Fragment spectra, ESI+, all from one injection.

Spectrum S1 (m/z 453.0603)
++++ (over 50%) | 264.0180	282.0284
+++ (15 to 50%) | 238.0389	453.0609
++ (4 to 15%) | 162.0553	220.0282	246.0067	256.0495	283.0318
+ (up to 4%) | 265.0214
Tentative formulas, best first: C18H17N2O10S+ (score 0.57, explains 95%). Top candidate: [M+H]+ of C18H16N2O10S. Assuming C18H17N2O10S+: fragments: 282.0284 C8H12NO8S+, 264.0180 C8H10NO7S+, 246.0067 C8H8NO6S+, 220.0282 C7H10NO5S+, 162.0553 C9H8NO2+. RT = 1.3 min

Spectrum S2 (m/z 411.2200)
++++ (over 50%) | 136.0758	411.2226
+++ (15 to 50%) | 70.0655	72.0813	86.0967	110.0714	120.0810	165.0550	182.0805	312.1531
Likely formula C17H32N4O6 ([M+Na]+, ion C17H32N4NaO6+). This scan alone may not settle the call. Estimated probability 0.87. RT = 1.3 min.
Peaks: 70.0655: C4H8N+; 72.0813: C4H10N+; 86.0967: C5H12N+; 110.0714: C5H8N3+; 120.0810: C8H10N+; 136.0758: C8H10NO+; 165.0550: C9H9O3+; 182.0805: C9H12NO3+; 312.1531: C12H23N3NaO5+ (C5H9NO lost); 411.2226: precursor

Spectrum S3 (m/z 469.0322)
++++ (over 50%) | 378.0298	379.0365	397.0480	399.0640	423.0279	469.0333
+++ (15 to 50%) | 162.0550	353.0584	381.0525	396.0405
Losses from the precursor: CH2O2 to 423.0279. RT = 1.3 min

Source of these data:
Organism or sample type: Mus musculus
MS platform: Q Exactive
Sample: extract: methanol-water (1:1); method: reverse phase C18, positive ESI, Q Exactive; material: caecum
Study: ABX 3D Mouse Plates 1-16
Accession: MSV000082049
